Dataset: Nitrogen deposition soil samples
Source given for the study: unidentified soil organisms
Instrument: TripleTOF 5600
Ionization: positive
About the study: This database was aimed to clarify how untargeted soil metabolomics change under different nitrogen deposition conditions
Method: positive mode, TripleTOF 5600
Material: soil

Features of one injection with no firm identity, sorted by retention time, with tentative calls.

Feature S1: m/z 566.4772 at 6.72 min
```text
298.277=16 [C18H36NO2+]
281.234=3
280.264=100 [C18H34NO+]
269.213=5 [C16H29O3+]
263.239=24 [C18H31O+]
251.202=11 [C16H27O2+]
245.234=9
245.221=2
203.168=2
179.180=6 [C13H23+]
177.162=2
151.148=3
149.132=2
131.047=2
109.098=3
95.086=3
81.070=2
```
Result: Best ion formula, uncertain: C34H64NO5+.

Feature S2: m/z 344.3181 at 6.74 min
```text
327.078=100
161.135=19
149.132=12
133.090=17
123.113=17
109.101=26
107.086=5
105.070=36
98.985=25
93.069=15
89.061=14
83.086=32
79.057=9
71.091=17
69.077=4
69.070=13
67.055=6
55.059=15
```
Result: The ion is C20H42NO3+. This scan alone may not settle the call.

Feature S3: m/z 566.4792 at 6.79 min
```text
298.276=6 [C18H36NO2+]
296.261=5 [C18H34NO2+]
280.265=100 [C18H34NO+]
279.216=7 [C14H31O5+]
263.241=21
261.227=3
251.202=4
245.225=16 [C18H29+]
175.145=3
163.150=2
163.081=3
161.132=2
149.023=4 [C8H5O3+]
137.132=5 [C10H17+]
135.115=3
123.113=4
121.099=2
119.088=3
114.091=2
109.101=2
100.078=2
97.105=3
81.072=3
57.070=2
```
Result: Best ion formula, uncertain: C34H64NO5+.

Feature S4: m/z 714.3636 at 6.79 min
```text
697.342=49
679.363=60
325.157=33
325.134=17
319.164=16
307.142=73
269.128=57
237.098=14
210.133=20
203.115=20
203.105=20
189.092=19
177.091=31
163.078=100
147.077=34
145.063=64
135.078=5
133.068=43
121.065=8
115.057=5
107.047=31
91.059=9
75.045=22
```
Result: Precursor loses NH3 to 697.342. By mass alone: 75.045 C3H7O2+.

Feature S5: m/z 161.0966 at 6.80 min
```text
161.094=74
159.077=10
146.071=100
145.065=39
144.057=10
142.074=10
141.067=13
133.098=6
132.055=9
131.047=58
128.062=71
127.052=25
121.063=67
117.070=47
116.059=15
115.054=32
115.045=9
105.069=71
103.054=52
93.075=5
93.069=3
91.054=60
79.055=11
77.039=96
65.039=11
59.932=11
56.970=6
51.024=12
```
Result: Precursor loses C2H6O to 115.054. By mass alone: 79.055 C6H7+, 77.039 C6H5+, 51.024 C4H3+.

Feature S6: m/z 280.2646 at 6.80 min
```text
280.264=21 [C18H34NO+ (precursor)]
263.238=34 [C18H31O+ loss of NH3]
245.227=34 [C18H29+ loss of H2O + NH3]
175.149=13
163.150=8 [C12H19+]
161.133=13
151.149=7 [C11H19+]
149.133=10 [C11H17+]
147.118=18 [C11H15+]
137.132=9 [C10H17+]
135.117=15 [C10H15+]
133.102=26 [C10H13+]
123.117=17 [C9H15+]
121.102=17 [C9H13+]
119.087=23 [C9H11+]
114.092=9 [C6H12NO+]
111.081=9 [C7H11O+]
109.103=45 [C8H13+]
107.086=23 [C8H11+]
105.071=28 [C8H9+]
100.077=11 [C5H10NO+]
97.102=21 [C7H13+]
97.067=8
95.087=98 [C7H11+]
93.071=36 [C7H9+]
91.056=31 [C7H7+]
83.087=39
81.072=100 [C6H9+]
79.056=35
77.040=9 [C6H5+]
69.072=54
67.056=68
57.073=12
55.057=45
43.058=7
41.043=13
```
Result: The ion is C18H34NO+. Likely class: Fatty Acyls.

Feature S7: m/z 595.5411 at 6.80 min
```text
318.239=3
298.269=6
297.262=5
296.260=3
280.264=100 [C18H34NO+]
263.238=18 [C18H31O+]
245.229=20 [C18H29+]
223.172=3
221.228=2
179.180=3
175.150=3
165.165=2
161.133=2
149.132=3
109.101=2
95.087=3
81.071=2
```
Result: Best ion formula, uncertain: C36H71N2O4+.

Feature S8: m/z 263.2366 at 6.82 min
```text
263.233=34
245.225=33 [C18H29+ loss of H2O]
222.119=14
175.146=17
165.161=9
161.128=17
149.131=16
147.120=19
137.130=3
137.097=2
135.111=6
133.100=16 [C10H13+]
123.116=24 [C9H15+]
121.099=14
119.084=19
111.080=15 [C7H11O+]
109.100=37 [C8H13+]
107.086=19 [C8H11+]
105.069=39 [C8H9+]
97.066=12 [C6H9O+]
95.086=91 [C7H11+]
93.069=33 [C7H9+]
91.054=47 [C7H7+]
83.083=8
83.053=7
81.070=100 [C6H9+]
79.055=57 [C6H7+]
77.039=13 [C6H5+]
71.088=2
69.070=11 [C5H9+]
67.055=89 [C5H7+]
65.040=6 [C5H5+]
55.056=11
53.043=3
41.046=4
41.040=10 [C3H5+]
```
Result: The ion is C18H31O+.
